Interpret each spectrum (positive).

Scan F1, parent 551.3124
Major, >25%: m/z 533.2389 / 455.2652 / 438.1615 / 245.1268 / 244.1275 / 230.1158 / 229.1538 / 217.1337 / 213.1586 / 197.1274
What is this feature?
Unknown. Eluted at 5.4 min.

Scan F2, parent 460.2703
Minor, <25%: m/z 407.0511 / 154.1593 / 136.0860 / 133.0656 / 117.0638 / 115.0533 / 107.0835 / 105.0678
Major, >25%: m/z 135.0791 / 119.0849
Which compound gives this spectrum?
The ion is C26H38NO6+. This scan alone may not settle the call. Confidence 0.95. Eluted at 6.2 min.
Assigned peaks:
- 115.0533: C9H7+
- 119.0849: C9H11+
- 135.0791: C9H11O+
- 154.1593: C10H20N+

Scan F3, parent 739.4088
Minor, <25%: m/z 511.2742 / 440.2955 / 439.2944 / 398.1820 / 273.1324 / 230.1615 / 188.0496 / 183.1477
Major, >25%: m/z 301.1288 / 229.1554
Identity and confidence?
Ion C37H55N8O8+, likely [M+H]+ of C37H54N8O8; structure open. Confidence 0.77. Eluted at 6.1 min.
Assigned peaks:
- 183.1477: C10H19N2O+
- 229.1554: C11H21N2O3+

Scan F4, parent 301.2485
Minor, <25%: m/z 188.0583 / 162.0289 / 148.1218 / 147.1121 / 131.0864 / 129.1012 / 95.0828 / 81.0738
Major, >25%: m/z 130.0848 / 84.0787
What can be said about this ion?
The ion is C16H33N2O3+. This scan alone may not settle the call. Confidence 0.98. Eluted at 5.3 min.
Assigned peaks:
- 129.1012: C6H13N2O+
- 130.0848: C6H12NO2+
- 147.1121: C6H15N2O2+

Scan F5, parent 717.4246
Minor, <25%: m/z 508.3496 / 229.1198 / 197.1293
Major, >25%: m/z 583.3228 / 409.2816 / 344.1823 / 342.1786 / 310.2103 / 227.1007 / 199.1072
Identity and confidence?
Unknown. Eluted at 5.8 min.

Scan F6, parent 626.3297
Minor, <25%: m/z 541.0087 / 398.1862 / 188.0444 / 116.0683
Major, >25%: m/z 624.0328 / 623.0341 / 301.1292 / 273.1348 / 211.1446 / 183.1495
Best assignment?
Ion C31H44N7O7+, likely [M+H]+ of C31H43N7O7; structure open. Confidence 0.94. Eluted at 6.0 min.
Assigned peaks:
- 183.1495: C10H19N2O+
- 188.0444: C9H6N3O2+
- 211.1446: C11H19N2O2+

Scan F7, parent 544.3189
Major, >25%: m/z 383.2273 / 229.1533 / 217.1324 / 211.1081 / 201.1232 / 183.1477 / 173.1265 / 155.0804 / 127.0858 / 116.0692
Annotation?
Small ions: 116.0692 C5H10NO2+. Eluted at 5.3 min.

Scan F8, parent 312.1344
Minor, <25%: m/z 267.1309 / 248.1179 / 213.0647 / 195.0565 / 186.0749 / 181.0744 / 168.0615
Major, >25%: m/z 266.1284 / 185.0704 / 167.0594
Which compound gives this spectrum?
[M+H]+ of C17H17N3O3; best candidate, uncertain: CC(C)C(NC(=O)c1cc2c(cn1)[nH]c1ccccc12)C(=O)O. Confidence 0.58. Eluted at 6.1 min.
Structure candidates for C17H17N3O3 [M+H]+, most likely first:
- CC(C)C(NC(=O)c1cc2c(cn1)[nH]c1ccccc12)C(=O)O 0.58
- CC(C)C(NC(=O)c1nccc2c1[nH]c1ccccc12)C(=O)O (in silico) 0.05
- none of these 0.37
Assigned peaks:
- 167.0594: C11H7N2+
- 181.0744: C12H9N2+
- 185.0704: C11H9N2O+
- 213.0647: C12H9N2O2+ (loss of C5H9NO)
- 248.1179: C16H14N3+ (loss of CH2O2 + H2O)
- 266.1284: C16H16N3O+ (loss of CH2O2)

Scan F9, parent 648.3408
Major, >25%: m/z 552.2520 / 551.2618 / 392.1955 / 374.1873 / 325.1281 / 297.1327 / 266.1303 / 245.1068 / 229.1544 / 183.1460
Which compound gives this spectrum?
No confident match or formula. Eluted at 6.0 min.

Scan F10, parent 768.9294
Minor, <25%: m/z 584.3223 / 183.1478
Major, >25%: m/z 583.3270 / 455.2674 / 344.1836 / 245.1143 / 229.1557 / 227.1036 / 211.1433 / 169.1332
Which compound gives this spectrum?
No annotation. Eluted at 5.9 min.

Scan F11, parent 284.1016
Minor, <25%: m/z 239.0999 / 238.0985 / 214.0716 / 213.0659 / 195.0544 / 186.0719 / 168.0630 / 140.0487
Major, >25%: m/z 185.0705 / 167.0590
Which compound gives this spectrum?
[M+H]+ of C15H13N3O3; best candidate, uncertain: 2-(9H-pyrido[3,4-b]indole-3-carbonylamino)propanoic acid, CC(NC(=O)c1cc2c(cn1)[nH]c1ccccc12)C(=O)O. Confidence 0.51. Eluted at 5.9 min.
Structure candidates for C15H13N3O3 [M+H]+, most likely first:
- 2-(9H-pyrido[3,4-b]indole-3-carbonylamino)propanoic acid, CC(NC(=O)c1cc2c(cn1)[nH]c1ccccc12)C(=O)O 0.51
- CC(NC(=O)c1nccc2c1[nH]c1ccccc12)C(=O)O (in silico) 0.08
- none of these 0.41
Assigned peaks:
- 140.0487: C10H6N+
- 167.0590: C11H7N2+
- 185.0705: C11H9N2O+ (loss of C4H5NO2)
- 195.0544: C12H7N2O+ (loss of C3H7NO2)
- 213.0659: C12H9N2O2+ (loss of C3H5NO)

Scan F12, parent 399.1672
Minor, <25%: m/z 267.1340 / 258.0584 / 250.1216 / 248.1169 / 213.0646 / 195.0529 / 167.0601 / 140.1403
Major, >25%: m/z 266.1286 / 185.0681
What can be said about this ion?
Ion C20H23N4O5+, likely [M+H]+ of C20H22N4O5; structure open. This scan alone may not settle the call. Confidence 0.91. Eluted at 6.0 min.
Structure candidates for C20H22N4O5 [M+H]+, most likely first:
- CC(C)C(NC(=O)c1cc2c(cn1)[nH]c1ccccc12)C(=O)NC(CO)C(=O)O (in silico) 0.18
- none of these 0.82
Assigned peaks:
- 167.0601: C11H7N2+
- 195.0529: C12H7N2O+
- 213.0646: C12H9N2O2+
- 248.1169: C16H14N3+
- 250.1216: C17H16NO+
- 266.1286: C16H16N3O+

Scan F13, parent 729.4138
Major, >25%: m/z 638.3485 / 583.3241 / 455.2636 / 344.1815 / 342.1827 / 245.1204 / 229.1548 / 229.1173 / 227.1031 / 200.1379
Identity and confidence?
Precursor loses C3H9NO2 to 638.3485. Eluted at 5.7 min.

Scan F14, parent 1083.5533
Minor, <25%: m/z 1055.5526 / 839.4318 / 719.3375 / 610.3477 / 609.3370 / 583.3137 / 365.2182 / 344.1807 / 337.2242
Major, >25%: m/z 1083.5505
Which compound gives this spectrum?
Precursor loses CO to 1055.5526. Eluted at 5.9 min.

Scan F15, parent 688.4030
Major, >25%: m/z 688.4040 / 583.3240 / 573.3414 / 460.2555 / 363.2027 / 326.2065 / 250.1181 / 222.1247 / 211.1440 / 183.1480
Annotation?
Ion formula probably C34H54N7O8+. Confidence 0.54. Eluted at 5.7 min.
Assigned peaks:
- 183.1480: C10H19N2O+
- 211.1440: C11H19N2O2+
- 250.1181: C12H16N3O3+
- 460.2555: C23H34N5O5+
- 688.4040: C34H54N7O8+ precursor

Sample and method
Organism: Staphylococcus aureus
Acquired on: impact
Method: positive polarity, MS2
Strain: D592
Medium: CA-MHB
Time: 3.75 h
Study: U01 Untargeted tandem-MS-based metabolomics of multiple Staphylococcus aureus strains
